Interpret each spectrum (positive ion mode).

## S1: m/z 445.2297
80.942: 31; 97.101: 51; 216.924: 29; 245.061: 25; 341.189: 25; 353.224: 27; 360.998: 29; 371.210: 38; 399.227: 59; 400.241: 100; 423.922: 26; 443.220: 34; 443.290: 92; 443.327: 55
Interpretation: Fragments with one fitting formula: 97.101 C7H13+. Observed at 630 s.

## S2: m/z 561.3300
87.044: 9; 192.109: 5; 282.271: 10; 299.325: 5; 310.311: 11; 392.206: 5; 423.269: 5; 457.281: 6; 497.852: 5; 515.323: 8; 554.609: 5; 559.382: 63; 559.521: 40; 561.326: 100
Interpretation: Precursor loses CH2O2 to 515.323. Fragments with one fitting formula: 87.044 C4H7O2+. Observed at 580 s.

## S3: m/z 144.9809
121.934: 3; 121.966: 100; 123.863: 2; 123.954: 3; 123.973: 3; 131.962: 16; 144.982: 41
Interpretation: Tentative composition C2H7ClO3P+. This scan alone may not settle the call. Much of the strong signal is not assigned to this ion. Observed at 584 s.

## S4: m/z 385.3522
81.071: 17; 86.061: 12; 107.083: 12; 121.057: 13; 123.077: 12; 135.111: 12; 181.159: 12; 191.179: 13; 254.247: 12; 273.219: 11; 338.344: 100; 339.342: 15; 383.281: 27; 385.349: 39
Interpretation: Fragments with one fitting formula: 86.061 C4H8NO+, 81.071 C6H9+. Observed at 565 s.

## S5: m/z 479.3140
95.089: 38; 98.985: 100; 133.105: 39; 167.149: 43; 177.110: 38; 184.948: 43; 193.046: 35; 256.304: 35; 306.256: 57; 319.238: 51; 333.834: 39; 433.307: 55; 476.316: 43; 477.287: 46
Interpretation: Tentative composition C24H48O7P+. This scan alone may not settle the call. Observed at 592 s.

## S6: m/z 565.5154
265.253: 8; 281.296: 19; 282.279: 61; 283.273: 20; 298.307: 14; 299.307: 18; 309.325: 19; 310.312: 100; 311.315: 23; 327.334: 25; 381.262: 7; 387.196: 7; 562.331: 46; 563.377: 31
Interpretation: The ion is C36H69O4+. This scan alone may not settle the call. Much of the strong signal is not assigned to this ion. Observed at 572 s.

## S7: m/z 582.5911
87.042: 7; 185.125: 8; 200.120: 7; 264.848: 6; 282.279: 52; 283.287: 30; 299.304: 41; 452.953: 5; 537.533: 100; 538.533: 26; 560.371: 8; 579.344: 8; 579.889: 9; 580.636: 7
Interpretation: [M+NH4]+ of C36H72N2O2; a weak lead is N-[2-(hexadecanoylamino)ethyl]octadecanamide, CCCCCCCCCCCCCCCCCC(=O)NCCNC(=O)CCCCCCCCCCCCCCC or something close to it. Estimated probability 0.69. Observed at 627 s.
Possible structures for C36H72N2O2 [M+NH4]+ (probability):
- 0.69 N-[2-(hexadecanoylamino)ethyl]octadecanamide, CCCCCCCCCCCCCCCCCC(=O)NCCNC(=O)CCCCCCCCCCCCCCC
- 0.31 something else
Peak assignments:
- 282.279 = C18H36NO+
- 299.304 = C18H39N2O+
- 537.533 = C34H69N2O2+ (loss of C2H7N)

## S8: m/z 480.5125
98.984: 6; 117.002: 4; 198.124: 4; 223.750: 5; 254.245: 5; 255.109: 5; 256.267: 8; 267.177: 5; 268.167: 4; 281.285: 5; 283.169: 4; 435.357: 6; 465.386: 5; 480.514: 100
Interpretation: Tentative composition C32H66NO+. This scan alone may not settle the call. Observed at 566 s.

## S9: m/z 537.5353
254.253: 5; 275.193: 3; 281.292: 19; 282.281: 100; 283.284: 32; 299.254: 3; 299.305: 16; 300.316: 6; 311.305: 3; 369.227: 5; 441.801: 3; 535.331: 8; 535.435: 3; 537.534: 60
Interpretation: The ion is C34H69N2O2+. This scan alone may not settle the call. Observed at 623 s.

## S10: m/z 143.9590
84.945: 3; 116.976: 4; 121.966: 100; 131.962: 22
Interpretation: Reads as inorganic or metal-containing ion. Estimated probability 0.80. Observed at 625 s.

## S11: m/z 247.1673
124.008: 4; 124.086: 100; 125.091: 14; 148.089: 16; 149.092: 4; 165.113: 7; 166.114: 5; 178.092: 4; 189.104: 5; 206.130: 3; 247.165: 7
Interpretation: Tentative composition C12H19N6+. This scan alone may not settle the call. Estimated probability 0.90. Observed at 584 s.
Peak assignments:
- 124.086 = C6H10N3+
- 165.113 = C8H13N4+ (loss of C4H6N2)
- 247.165 = precursor

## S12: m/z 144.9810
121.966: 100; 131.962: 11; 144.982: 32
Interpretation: Reads as inorganic or metal-containing ion. Estimated probability 0.65. Observed at 616 s.

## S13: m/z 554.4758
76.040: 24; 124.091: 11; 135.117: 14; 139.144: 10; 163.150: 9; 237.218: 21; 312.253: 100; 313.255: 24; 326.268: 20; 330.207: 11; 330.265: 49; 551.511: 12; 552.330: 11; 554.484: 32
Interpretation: Tentative composition C33H64NO5+. Estimated probability 0.59. Observed at 568 s.
Possible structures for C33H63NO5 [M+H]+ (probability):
- 0.21 Topostin B-553, CCCCCCCCCCCCCC(CC(=O)NCC(=O)O)OC(=O)CCCCCCCCCCCC(C)C
- 0.05 2-(9-tetradecanoyloxyheptadecanoylamino)acetic acid, CCCCCCCCCCCCCC(=O)OC(CCCCCCCC)CCCCCCCC(=O)NCC(=O)O
- 0.74 something else
Peak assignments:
- 76.040 = C2H6NO2+
- 135.117 = C10H15+
- 312.253 = C18H34NO3+
- 326.268 = C19H36NO3+

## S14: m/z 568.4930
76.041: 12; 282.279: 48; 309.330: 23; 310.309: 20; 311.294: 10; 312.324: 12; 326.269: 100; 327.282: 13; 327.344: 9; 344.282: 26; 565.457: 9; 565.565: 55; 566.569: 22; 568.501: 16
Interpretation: Tentative composition C34H66NO5+. Estimated probability 0.83. Observed at 583 s.
Peak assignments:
- 282.279 = C18H36NO+
- 310.309 = C20H40NO+
- 311.294 = C20H39O2+
- 312.324 = C20H42NO+
- 326.269 = C19H36NO3+

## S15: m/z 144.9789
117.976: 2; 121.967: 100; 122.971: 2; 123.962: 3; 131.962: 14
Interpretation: Reads as inorganic or metal-containing ion. Estimated probability 0.80. Observed at 626 s.

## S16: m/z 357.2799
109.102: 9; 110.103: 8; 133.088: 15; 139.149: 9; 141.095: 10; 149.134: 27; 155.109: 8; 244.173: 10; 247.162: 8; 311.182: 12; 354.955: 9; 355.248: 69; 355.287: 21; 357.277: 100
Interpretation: The ion is C24H37O2+. This scan alone may not settle the call. Observed at 614 s.

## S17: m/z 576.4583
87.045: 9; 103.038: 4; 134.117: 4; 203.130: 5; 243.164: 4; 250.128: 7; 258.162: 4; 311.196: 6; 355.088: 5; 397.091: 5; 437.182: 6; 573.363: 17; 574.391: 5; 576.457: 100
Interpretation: Tentative composition C33H63NNaO5+. This ion alone may not settle the call. Observed at 568 s.

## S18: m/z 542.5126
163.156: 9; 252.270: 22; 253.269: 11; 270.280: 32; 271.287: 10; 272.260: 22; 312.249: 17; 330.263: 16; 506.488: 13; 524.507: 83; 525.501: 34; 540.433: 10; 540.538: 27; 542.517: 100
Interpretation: Precursor loses 2 H2O to 506.488. Fragments with one fitting formula: 163.156 C6H19N4O+. Observed at 562 s.

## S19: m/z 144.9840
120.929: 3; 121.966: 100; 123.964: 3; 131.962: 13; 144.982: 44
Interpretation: Reads as inorganic or metal-containing ion. Estimated probability 0.80. Observed at 630 s.

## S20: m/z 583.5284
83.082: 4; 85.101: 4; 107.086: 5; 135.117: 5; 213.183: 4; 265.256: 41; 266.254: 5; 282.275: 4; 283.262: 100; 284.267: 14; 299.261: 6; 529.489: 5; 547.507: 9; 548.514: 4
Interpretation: Likely formula C36H70O5 ([M+H]+, ion C36H71O5+). This scan alone may not settle the call. Estimated probability 0.73. Observed at 572 s.
Possible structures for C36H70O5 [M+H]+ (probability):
- 0.34 12-(7-hydroxyoctadecanoyloxy)octadecanoic acid, CCCCCCCCCCCC(O)CCCCCC(=O)OC(CCCCCC)CCCCCCCCCCC(=O)O
- 0.22 12-(12-hydroxyoctadecanoyloxy)octadecanoic acid, CCCCCCC(O)CCCCCCCCCCC(=O)OC(CCCCCC)CCCCCCCCCCC(=O)O
- 0.03 4-(12-hydroxyoctadecanoyloxy)octadecanoic acid, CCCCCCCCCCCCCCC(CCC(=O)O)OC(=O)CCCCCCCCCCC(O)CCCCCC
- 0.41 something else
Peak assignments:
- 107.086 = C8H11+
- 135.117 = C10H15+
- 283.262 = C18H35O2+
- 547.507 = C36H67O3+ (loss of 2 H2O)

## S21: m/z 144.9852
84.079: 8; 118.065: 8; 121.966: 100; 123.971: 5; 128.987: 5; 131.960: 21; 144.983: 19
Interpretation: Reads as inorganic or metal-containing ion. This scan alone may not settle the call. Estimated probability 0.52. Observed at 579 s.

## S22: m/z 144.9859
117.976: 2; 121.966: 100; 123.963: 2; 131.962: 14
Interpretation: Tentative composition C5H2N2NaS+. Much of the strong signal is not assigned to this ion. Observed at 619 s.

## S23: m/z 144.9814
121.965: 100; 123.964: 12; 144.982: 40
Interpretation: Tentative composition C2H7ClO3P+. This scan alone may not settle the call. Much of the strong signal is not assigned to this ion. Observed at 579 s.

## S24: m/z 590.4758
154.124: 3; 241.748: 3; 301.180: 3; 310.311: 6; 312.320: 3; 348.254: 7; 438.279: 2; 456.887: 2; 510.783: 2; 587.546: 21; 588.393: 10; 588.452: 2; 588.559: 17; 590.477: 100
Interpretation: Tentative composition C34H65NNaO5+. This ion alone may not settle the call. Observed at 582 s.

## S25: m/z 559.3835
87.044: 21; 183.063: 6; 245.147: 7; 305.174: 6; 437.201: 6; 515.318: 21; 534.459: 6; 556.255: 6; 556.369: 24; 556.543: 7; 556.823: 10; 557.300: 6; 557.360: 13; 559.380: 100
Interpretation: Fragments with one fitting formula: 87.044 C4H7O2+. Observed at 595 s.

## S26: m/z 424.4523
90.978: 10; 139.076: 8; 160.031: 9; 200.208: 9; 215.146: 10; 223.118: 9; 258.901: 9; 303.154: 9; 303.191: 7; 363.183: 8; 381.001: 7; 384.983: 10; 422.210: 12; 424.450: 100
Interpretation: Tentative composition C28H58NO+. This scan alone may not settle the call. Observed at 596 s.

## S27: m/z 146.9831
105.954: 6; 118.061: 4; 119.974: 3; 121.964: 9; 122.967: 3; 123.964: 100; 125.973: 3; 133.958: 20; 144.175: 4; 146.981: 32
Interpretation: Reads as inorganic or metal-containing ion. Estimated probability 0.80. Observed at 611 s.

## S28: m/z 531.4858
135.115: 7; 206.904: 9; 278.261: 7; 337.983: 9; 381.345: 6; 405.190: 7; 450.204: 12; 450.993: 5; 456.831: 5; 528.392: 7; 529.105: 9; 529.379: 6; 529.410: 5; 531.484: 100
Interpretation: The ion is C32H64N2NaO2+. This ion alone may not settle the call. Observed at 581 s.

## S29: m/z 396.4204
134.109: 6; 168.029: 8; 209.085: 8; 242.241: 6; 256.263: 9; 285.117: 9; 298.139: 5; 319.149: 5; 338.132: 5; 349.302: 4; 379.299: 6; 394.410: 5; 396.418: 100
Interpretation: Tentative composition C26H54NO+. This scan alone may not settle the call. Observed at 563 s.

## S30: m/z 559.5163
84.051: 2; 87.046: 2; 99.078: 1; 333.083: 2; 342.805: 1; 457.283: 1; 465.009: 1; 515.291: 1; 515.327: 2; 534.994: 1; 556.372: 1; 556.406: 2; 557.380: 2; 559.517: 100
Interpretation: Tentative composition C34H68N2NaO2+. This ion alone may not settle the call. Observed at 623 s.

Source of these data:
Species: Homo sapiens
Mass spectrometer: maXis impact HD
Preparation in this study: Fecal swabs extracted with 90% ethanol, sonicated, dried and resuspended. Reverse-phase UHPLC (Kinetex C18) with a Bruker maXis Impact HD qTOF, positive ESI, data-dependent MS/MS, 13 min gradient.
Extract: 90% ethanol-water
Method: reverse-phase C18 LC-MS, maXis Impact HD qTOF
Material: stool (fecal swab)
Dataset: American Gut Phase 1 - Metabolomics
Tags: human, stool, fecal, metabolome
